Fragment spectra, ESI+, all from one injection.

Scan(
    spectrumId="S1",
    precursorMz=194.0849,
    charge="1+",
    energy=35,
    peak_list={59.050: 29, 70.066: 19, 71.074: 45, 72.081: (492, "C4H10N+"), 87.045: (84, "C4H7O2+"), 109.076: 73, 123.011: (239, "C3H7O3S+"), 146.060: 27, 147.080: 63, 148.076: 785, 149.079: 26, 163.039: 42, 167.093: 17, 194.085: (999, "C7H16NO3S+ precursor")}
)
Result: Best ion formula, uncertain: C7H16NO3S+. This scan alone may not settle the call. Retention 6.4 min.
Possible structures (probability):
- C=C[N+](C)(C)CCCS(=O)(=O)O as [M]+ (in silico), p=9%
- 3-[2-hydroxypropyl(methyl)amino]propane-1-sulfonic acid, CC(O)CN(C)CCCS(=O)(=O)O as [M+H-H2O]+, p=3%
- none of these, p=88%

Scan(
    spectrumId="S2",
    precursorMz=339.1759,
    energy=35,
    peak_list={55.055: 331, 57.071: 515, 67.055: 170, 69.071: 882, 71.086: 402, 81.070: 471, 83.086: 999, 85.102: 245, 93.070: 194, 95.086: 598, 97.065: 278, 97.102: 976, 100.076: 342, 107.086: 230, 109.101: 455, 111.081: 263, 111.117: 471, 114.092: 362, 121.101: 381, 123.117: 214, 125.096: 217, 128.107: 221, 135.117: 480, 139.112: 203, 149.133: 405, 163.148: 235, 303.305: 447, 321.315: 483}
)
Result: Tentative formulas, best first: C13H27N2O8+ (81% of fragment height). Under C13H27N2O8+: main product ions: 163.148 C12H19+, 149.133 C11H17+, 139.112 C9H15O+, 135.117 C10H15+, 128.107 C7H14NO+, 125.096 C8H13O+, 123.117 C9H15+, 121.101 C9H13+, 114.092 C6H12NO+, 111.117 C8H15+, 111.081 C7H11O+, 109.101 C8H13+, 107.086 C8H11+, 100.076 C5H10NO+, 97.102 C7H13+, 97.065 C6H9O+, 95.086 C7H11+, 93.070 C7H9+, 85.102 C6H13+, 83.086 C6H11+, 81.070 C6H9+, 71.086 C5H11+, 69.071 C5H9+, 67.055 C5H7+, 57.071 C4H9+, 55.055 C4H7+. The spectrum may be mixed. Retention 6.5 min.

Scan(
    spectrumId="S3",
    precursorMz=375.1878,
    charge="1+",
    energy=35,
    peak_list={52.981: 68, 62.906: 69, 67.994: 80, 70.066: (270, "C4H8N+"), 72.081: (349, "C4H10N+"), 84.045: (127, "C4H6NO+"), 84.082: (500, "C5H10N+"), 86.097: (649, "C5H12N+"), 118.086: (214, "C5H12NO2+"), 120.081: (87, "C8H10N+"), 129.102: (999, "C6H13N2O+"), 130.050: (147, "C5H8NO3+"), 130.086: (238, "C6H12NO2+"), 141.066: (79, "C6H9N2O2+"), 143.118: (270, "C7H15N2O+"), 147.076: (228, "C5H11N2O3+"), 147.113: (278, "C6H15N2O2+"), 159.077: (294, "C6H11N2O3+"), 159.092: (71, "C10H11N2+"), 167.082: (80, "C8H11N2O2+"), 171.113: (135, "C8H15N2O2+"), 187.071: (306, "C7H11N2O4+"), 189.123: (100, "C8H17N2O3+"), 201.123: (240, "C9H17N2O3+"), 205.082: (342, "C7H13N2O5+"), 213.124: (98, "C10H17N2O3+"), 262.140: (188, "C10H20N3O5+"), 304.872: 140}
)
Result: Likely formula C15H26N4O7 ([M+H]+, ion C15H27N4O7+). Retention 6.6 min.

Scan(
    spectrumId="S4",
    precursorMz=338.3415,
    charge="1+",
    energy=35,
    peak_list={55.055: (260, "C4H7+"), 57.071: (555, "C4H9+"), 69.071: (822, "C5H9+"), 71.086: (407, "C5H11+"), 81.070: (395, "C6H9+"), 83.086: (892, "C6H11+"), 85.102: (231, "C6H13+"), 93.070: (208, "C7H9+"), 95.086: (558, "C7H11+"), 97.065: (215, "C6H9O+"), 97.102: (788, "C7H13+"), 100.076: (317, "C5H10NO+"), 107.086: (304, "C8H11+"), 109.102: (345, "C8H13+"), 111.081: (290, "C7H11O+"), 111.117: (456, "C8H15+"), 114.092: (350, "C6H12NO+"), 121.101: (400, "C9H13+"), 123.117: (207, "C9H15+"), 125.096: (218, "C8H13O+"), 128.107: (218, "C7H14NO+"), 135.117: (544, "C10H15+"), 139.112: (176, "C9H15O+"), 149.133: (370, "C11H17+"), 163.148: (196, "C12H19+"), 303.305: (472, "C22H39+"), 321.315: (556, "C22H41O+"), 338.342: (999, "C22H44NO+ precursor")}
)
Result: Likely formula C22H43NO ([M+H]+, ion C22H44NO+). Retention 6.7 min.

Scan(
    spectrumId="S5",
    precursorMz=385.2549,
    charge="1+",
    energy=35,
    peak_list={70.066: (656, "C4H8N+"), 72.081: (170, "C4H10N+"), 84.045: (225, "C4H6NO+"), 84.081: (92, "C5H10N+"), 86.097: (225, "C5H12N+"), 110.072: (201, "C5H8N3+"), 112.087: (102, "C5H10N3+"), 116.071: (162, "C5H10NO2+"), 130.050: (206, "C5H8NO3+"), 147.076: (150, "C5H11N2O3+"), 155.082: (103, "C7H11N2O2+"), 156.077: (116, "C6H10N3O2+"), 158.093: (139, "C6H12N3O2+"), 175.119: (692, "C6H15N4O2+"), 192.032: 790, 194.048: 150, 202.193: 335, 229.154: 92, 240.098: (106, "C10H14N3O4+"), 253.166: (195, "C12H21N4O2+"), 255.145: (363, "C11H19N4O3+"), 270.193: (103, "C12H24N5O2+"), 272.171: 187, 288.203: (178, "C12H26N5O3+"), 304.860: 90, 304.882: 204, 368.229: (102, "C17H30N5O4+"), 385.255: (999, "C17H33N6O4+ precursor")}
)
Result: [M+H]+ of C17H32N6O4; a weak lead is Ile-Pro-Arg, CCC(C)C(N)C(=O)N1CCCC1C(=O)NC(CCCN=C(N)N)C(=O)O or something close to it. Retention 6.8 min.
Possible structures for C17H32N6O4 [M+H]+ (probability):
- Ile-Pro-Arg, CCC(C)C(N)C(=O)N1CCCC1C(=O)NC(CCCN=C(N)N)C(=O)O, p=18%
- leucylprolylarginine, CC(C)CC(N)C(=O)N1CCCC1C(=O)NC(CCCN=C(N)N)C(=O)O, p=9%
- none of these, p=73%

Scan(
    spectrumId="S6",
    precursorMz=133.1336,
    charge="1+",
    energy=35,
    peak_list={70.066: 25, 72.081: (999, "C4H10N+"), 73.085: 23, 86.097: (223, "C5H12N+"), 87.027: 24, 87.100: 65, 133.134: (33, "C6H17N2O+ precursor")}
)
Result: Likely formula C6H16N2O ([M+H]+, ion C6H17N2O+). Likely class: Organonitrogen compounds. Retention 7.0 min.
Possible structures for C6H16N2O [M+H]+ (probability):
- 2-(dimethylamino)-N,N-dimethylethanamine oxide, CN(C)CC[N+](C)(C)[O-] (in silico), p=6%
- 2-[2-(dimethylamino)ethoxy]ethanamine, CN(C)CCOCCN, p=5%
- none of these, p=89%

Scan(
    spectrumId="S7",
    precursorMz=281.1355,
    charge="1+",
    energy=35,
    peak_list={70.066: (53, "C4H8N+"), 72.081: 37, 84.081: (118, "C5H10N+"), 86.061: 34, 120.081: (166, "C8H10N+"), 130.086: (356, "C6H12NO2+"), 149.023: 41, 150.027: 42, 152.057: (999, "C5H6N5O+"), 166.073: 22, 244.166: 26}
)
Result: Likely formula C11H16N6O3 ([M+H]+, ion C11H17N6O3+). Retention 7.1 min.

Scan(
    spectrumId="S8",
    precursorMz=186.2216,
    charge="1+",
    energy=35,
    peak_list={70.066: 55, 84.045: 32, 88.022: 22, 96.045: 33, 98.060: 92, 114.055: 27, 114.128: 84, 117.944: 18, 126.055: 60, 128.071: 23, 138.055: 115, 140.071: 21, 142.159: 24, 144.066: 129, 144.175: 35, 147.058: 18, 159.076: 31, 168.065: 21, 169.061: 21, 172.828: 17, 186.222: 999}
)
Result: Best ion formula, uncertain: C12H28N+. Retention 7.1 min.

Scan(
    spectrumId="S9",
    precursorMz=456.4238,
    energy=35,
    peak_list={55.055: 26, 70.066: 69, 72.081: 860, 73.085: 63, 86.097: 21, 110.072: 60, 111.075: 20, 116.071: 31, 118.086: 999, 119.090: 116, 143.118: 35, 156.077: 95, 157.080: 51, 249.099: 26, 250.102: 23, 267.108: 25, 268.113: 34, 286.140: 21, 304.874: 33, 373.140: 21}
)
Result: By mass alone: 156.077 C6H10N3O2+, 118.086 C5H12NO2+, 110.072 C5H8N3+, 72.081 C4H10N+. Retention 7.2 min.

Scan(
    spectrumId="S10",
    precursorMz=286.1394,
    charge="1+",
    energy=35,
    peak_list={70.066: (471, "C4H8N+"), 127.087: (999, "C6H11N2O+"), 128.090: 28, 132.066: (51, "C5H10NO3+"), 155.082: (408, "C7H11N2O2+"), 229.118: (56, "C10H17N2O4+"), 240.102: 22, 269.112: 21, 286.138: (28, "C12H20N3O5+ precursor")}
)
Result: [M+H]+ of C12H19N3O5; a weak lead is Glycyl-prolyl-hydroxyproline, NCC(=O)N1CCCC1C(=O)N1CC(O)CC1C(=O)O or something close to it. Likely class: Carboxylic acids and derivatives. Retention 7.6 min.
Possible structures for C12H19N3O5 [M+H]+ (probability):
- Glycyl-prolyl-hydroxyproline, NCC(=O)N1CCCC1C(=O)N1CC(O)CC1C(=O)O, p=70%
- Gly-Pro-Hyp, NCC(=O)N1CCCC1C(=O)N1CCC(O)C1C(=O)O, p=3%
- none of these, p=27%

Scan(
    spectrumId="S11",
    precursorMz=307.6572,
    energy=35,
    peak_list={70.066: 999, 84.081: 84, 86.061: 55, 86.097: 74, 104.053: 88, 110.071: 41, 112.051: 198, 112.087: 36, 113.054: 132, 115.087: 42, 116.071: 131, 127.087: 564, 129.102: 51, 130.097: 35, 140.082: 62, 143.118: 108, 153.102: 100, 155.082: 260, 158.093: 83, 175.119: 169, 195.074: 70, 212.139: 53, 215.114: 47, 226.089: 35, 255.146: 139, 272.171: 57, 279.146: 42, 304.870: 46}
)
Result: By mass alone: 86.097 C5H12N+, 86.061 C4H8NO+, 84.081 C5H10N+. Retention 7.6 min.

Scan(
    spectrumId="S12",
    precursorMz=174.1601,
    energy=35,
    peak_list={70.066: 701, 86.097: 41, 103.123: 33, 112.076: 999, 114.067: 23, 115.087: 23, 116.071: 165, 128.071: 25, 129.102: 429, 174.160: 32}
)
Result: Best ion formula, uncertain: C8H20N3O+. The call may need more than this one scan. Much of the strong signal is not assigned to this ion. Retention 7.7 min.

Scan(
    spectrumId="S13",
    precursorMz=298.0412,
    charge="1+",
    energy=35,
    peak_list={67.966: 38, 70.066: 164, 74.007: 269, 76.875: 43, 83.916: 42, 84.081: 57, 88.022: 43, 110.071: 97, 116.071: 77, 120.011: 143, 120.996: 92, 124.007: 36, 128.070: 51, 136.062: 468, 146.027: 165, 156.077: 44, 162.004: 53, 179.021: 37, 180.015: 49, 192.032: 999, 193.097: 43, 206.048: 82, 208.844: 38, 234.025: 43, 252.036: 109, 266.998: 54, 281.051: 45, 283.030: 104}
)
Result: Precursor loses CH2O2 to 252.036. By mass alone: 136.062 C5H6N5+, 84.081 C5H10N+, 70.066 C4H8N+. Commonly read as 136.062 (protonated adenine), 70.066 (proline immonium), though other structures fit. Retention 7.8 min.

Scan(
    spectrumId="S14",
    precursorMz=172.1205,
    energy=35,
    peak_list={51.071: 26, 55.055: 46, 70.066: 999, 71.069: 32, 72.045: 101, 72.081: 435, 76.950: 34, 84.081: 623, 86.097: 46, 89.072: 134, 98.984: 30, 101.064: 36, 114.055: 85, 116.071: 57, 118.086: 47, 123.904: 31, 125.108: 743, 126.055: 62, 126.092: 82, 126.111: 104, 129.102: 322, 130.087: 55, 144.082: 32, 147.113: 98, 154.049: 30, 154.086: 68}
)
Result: By mass alone: 130.087 C6H12NO2+, 129.102 C6H13N2O+, 126.092 C7H12NO+, 125.108 C7H13N2+, 116.071 C5H10NO2+, 114.055 C5H8NO2+, 89.072 C3H9N2O+. Retention 7.9 min.

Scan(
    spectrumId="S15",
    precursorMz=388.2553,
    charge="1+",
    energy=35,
    peak_list={70.066: (141, "C4H8N+"), 72.081: (69, "C4H10N+"), 84.045: (52, "C4H6NO+"), 84.081: (510, "C5H10N+"), 86.097: (175, "C5H12N+"), 110.072: (56, "C5H8N3+"), 129.102: (999, "C6H13N2O+"), 130.050: (59, "C5H8NO3+"), 147.076: (140, "C5H11N2O3+"), 147.113: (93, "C6H15N2O2+"), 175.119: 38, 179.118: (217, "C10H15N2O+"), 197.165: (94, "C11H21N2O+"), 207.113: (157, "C11H15N2O2+"), 209.128: (130, "C11H17N2O2+"), 215.139: (43, "C10H19N2O3+"), 223.064: 57, 224.175: 39, 225.043: 101, 226.155: (44, "C11H20N3O2+"), 242.186: (95, "C12H24N3O2+"), 258.144: 41, 299.061: 50, 304.165: 207, 304.872: 119, 334.176: 47, 370.197: 39, 388.255: (174, "C17H34N5O5+ precursor")}
)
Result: [M+H]+ of C17H33N5O5; a weak lead is Gln-Lys-Leu, CC(C)CC(NC(=O)C(CCCCN)NC(=O)C(N)CCC(N)=O)C(=O)O or something close to it. Retention 7.9 min.

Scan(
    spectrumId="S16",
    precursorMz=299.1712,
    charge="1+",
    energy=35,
    peak_list={70.066: (999, "C4H8N+"), 72.081: (172, "C4H10N+"), 84.081: (452, "C5H10N+"), 86.061: (110, "C4H8NO+"), 86.097: (164, "C5H12N+"), 98.060: (117, "C5H8NO+"), 101.071: (172, "C4H9N2O+"), 110.072: (447, "C5H8N3+"), 112.087: (134, "C5H10N3+"), 127.087: (377, "C6H11N2O+"), 129.066: (111, "C5H9N2O2+"), 129.102: (304, "C6H13N2O+"), 136.062: (411, "C4H10NO4+"), 141.102: (222, "C7H13N2O+"), 147.113: (170, "C6H15N2O2+"), 155.081: (234, "C7H11N2O2+"), 156.077: (183, "C6H10N3O2+"), 158.093: (149, "C6H12N3O2+"), 166.073: 381, 168.052: 180, 169.097: (191, "C8H13N2O2+"), 175.119: (148, "C6H15N4O2+"), 192.033: 180, 209.103: (362, "C9H13N4O2+"), 213.123: (215, "C10H17N2O3+"), 235.142: 139, 244.166: (320, "C11H22N3O3+"), 255.145: (117, "C11H19N4O3+")}
)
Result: Best ion formula, uncertain: C13H23N4O4+. Retention 7.9 min.

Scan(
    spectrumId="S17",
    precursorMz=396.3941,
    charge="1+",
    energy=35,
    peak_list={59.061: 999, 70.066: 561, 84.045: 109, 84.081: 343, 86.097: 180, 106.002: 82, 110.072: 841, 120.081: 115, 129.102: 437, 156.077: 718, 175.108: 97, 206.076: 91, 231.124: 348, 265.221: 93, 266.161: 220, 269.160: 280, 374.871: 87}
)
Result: By mass alone: 156.077 C6H10N3O2+, 129.102 C6H13N2O+, 120.081 C8H10N+, 110.072 C5H8N3+, 86.097 C5H12N+, 84.081 C5H10N+, 84.045 C4H6NO+, 70.066 C4H8N+. Commonly read as 110.072 (histidine immonium), 86.097 (leucine or isoleucine immonium), 84.081 (lysine or pipecolate immonium), though other structures fit. Retention 7.9 min.

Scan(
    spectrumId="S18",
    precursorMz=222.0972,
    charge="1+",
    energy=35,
    peak_list={58.066: (876, "C3H8N+"), 70.066: (821, "C4H8N+"), 81.034: (355, "C5H5O+"), 84.045: (506, "C4H6NO+"), 84.081: (345, "C5H10N+"), 87.045: (446, "C4H7O2+"), 91.055: (335, "C7H7+"), 96.045: (259, "C5H6NO+"), 97.029: (284, "C5H5O2+"), 98.060: (436, "C5H8NO+"), 99.044: (321, "C5H7O2+"), 100.040: (286, "C4H6NO2+"), 100.076: (276, "C5H10NO+"), 102.055: (333, "C4H8NO2+"), 119.049: 903, 126.055: (880, "C6H8NO2+"), 127.087: 286, 135.044: 494, 138.055: (854, "C7H8NO2+"), 144.066: (869, "C6H10NO3+"), 149.023: 630, 163.039: 521, 176.038: 267, 176.092: (964, "C7H14NO4+"), 178.122: 999, 186.076: (770, "C8H12NO4+"), 204.087: (337, "C8H14NO5+"), 222.097: (596, "C8H16NO6+ precursor")}
)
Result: Likely formula C8H15NO6 ([M+H]+, ion C8H16NO6+). Retention 8.0 min.
Possible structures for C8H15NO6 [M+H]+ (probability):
- CC(=O)NC1C(O)C(O)OC(CO)C1O, p=4%
- N-acetylglucosamine, CC(=O)NC1C(O)OC(CO)C(O)C1O, p=3%
- N-Acetyl-D-Mannosamine, CC(=O)NC(C=O)C(O)C(O)C(O)CO, p=3%
- none of these, p=90%

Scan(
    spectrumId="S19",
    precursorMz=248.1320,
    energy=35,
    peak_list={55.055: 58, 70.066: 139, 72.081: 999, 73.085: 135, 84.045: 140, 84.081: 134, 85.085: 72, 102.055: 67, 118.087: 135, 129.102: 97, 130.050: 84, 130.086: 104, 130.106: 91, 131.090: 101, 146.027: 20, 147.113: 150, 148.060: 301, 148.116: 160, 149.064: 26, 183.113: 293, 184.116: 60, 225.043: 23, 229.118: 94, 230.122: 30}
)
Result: Best ion formula, uncertain: C10H19N2O5+. What was isolated is the M+1 isotope of that ion. Retention 8.0 min.

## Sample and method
Organism: Bacteroides thetaiotaomicron
Acquired on: Thermo Q-Exactive HF
Treatment: 13C-labelled inulin tracer
Time: 24 h
Method: HILIC-HRMS
Strain: ATCC 29148
Material: microbial cells
This injection: sample source: Bacteroides thetaiotaomicron cells
Study: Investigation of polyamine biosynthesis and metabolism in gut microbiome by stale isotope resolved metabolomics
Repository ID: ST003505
